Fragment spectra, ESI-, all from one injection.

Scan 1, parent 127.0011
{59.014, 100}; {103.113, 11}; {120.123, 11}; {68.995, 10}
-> Ion formula probably C3H2F3O2-. This scan alone may not settle the call. Some main peaks are unassigned, so the spectrum may be mixed. Retention time: 0.5 min. Energy setting: 35.

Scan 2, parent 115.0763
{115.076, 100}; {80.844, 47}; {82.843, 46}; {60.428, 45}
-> Ion formula probably C6H11O2-. This scan alone may not settle the call. Some main peaks are unassigned, so the spectrum may be mixed. Retention time: 0.5 min. Energy setting: 35.

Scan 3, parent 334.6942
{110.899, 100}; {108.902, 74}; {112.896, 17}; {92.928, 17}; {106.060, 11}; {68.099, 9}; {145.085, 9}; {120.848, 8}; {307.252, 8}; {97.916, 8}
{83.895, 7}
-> Reads as inorganic or metal-containing ion. (p = 0.80). Retention time: 0.4 min. Energy setting: 35.

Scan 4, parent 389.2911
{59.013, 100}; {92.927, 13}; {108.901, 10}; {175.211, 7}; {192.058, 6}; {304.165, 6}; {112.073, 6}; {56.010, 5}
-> Ion formula probably C21H41O6-. (p = 0.80). Retention time: 0.5 min. Energy setting: 35.
Fragment ions: 59.013 C2H3O2-

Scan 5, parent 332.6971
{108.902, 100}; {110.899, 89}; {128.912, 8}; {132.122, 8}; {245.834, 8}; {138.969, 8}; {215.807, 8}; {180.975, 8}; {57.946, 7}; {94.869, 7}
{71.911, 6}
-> Reads as inorganic or metal-containing ion. This scan alone may not settle the call. (p = 0.78). Retention time: 0.5 min. Energy setting: 35.

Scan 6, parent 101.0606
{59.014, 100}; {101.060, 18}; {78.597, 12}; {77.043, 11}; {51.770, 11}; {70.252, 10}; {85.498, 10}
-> Ion formula C5H9O2-; adduct and structure open. This scan alone may not settle the call. (p = 0.98). Retention time: 0.5 min. Energy setting: 35.
Fragment ions: 101.060 precursor | 59.014 C2H3O2- (C3H6 lost)

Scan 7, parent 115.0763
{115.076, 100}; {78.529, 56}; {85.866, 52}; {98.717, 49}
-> Ion formula probably C6H11O2-. This scan alone may not settle the call. Some main peaks are unassigned, so the spectrum may be mixed. Retention time: 0.4 min. Energy setting: 35.

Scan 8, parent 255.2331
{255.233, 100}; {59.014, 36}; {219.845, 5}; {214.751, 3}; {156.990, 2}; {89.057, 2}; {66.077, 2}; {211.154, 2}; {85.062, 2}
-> Ion C16H31O2-, likely [M-H]- of C16H32O2; structure open. This scan alone may not settle the call. (p = 0.74). Retention time: 0.5 min. Energy setting: 35.
Fragment ions: 255.233 precursor | 59.014 C2H3O2- (C14H28 lost)
Chance of each structure for C16H32O2 [M-H]-: Tetradecyl acetate, CCCCCCCCCCCCCCOC(C)=O (0.11) | tetradecan-2-yl acetate, CCCCCCCCCCCCC(C)OC(C)=O (0.04) | not listed (0.85)

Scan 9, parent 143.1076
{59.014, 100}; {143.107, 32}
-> Ion C8H15O2-, likely [M-H]- of C8H16O2; structure open. (p = 0.75). Retention time: 0.5 min. Energy setting: 35.
Fragment ions: 143.107 precursor | 59.014 C2H3O2- (C6H12 lost)
Chance of each structure for C8H16O2 [M-H]-: Hexyl acetate, CCCCCCOC(C)=O (0.25) | not listed (0.75)

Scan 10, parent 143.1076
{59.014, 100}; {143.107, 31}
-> Ion C8H15O2-, likely [M-H]- of C8H16O2; structure open. This scan alone may not settle the call. (p = 0.73). Retention time: 0.4 min. Energy setting: 35.
Fragment ions: 143.107 precursor | 59.014 C2H3O2- (C6H12 lost)
Chance of each structure for C8H16O2 [M-H]-: Hexyl acetate, CCCCCCOC(C)=O (0.22) | not listed (0.78)

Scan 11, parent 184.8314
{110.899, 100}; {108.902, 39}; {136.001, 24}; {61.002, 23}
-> Reads as inorganic or metal-containing ion. (p = 0.65). Retention time: 0.4 min. Energy setting: 35.

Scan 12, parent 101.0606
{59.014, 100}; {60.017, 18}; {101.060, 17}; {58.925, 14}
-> Ion C5H9O2-, likely [M-H]- of C5H10O2; structure open. This scan alone may not settle the call. (p = 0.76). Retention time: 0.4 min. Energy setting: 35.
Fragment ions: 101.060 precursor | 59.014 C2H3O2- (C3H6 lost)

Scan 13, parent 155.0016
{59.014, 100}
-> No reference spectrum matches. Formula candidates: C3H7O5S- (69% of fragment height). Retention time: 0.4 min. Energy setting: 35.

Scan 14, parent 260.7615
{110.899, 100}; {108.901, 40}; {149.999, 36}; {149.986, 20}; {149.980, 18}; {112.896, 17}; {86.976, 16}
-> Reads as inorganic or metal-containing ion. This scan alone may not settle the call. (p = 0.78). Retention time: 0.4 min. Energy setting: 35.

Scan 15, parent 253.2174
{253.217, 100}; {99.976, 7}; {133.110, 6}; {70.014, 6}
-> Ion formula probably C16H29O2-. Retention time: 0.4 min. Energy setting: 35.

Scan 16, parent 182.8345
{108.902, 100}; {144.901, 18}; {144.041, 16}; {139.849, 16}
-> Reads as inorganic or metal-containing ion. (p = 0.65). Retention time: 0.5 min. Energy setting: 35.

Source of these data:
Sample origin: Vibrio cholerae
Instrument: Thermo Fusion Orbitrap
Method: hilic neg
Material: bacterial cells
Strain: N16961 background
Run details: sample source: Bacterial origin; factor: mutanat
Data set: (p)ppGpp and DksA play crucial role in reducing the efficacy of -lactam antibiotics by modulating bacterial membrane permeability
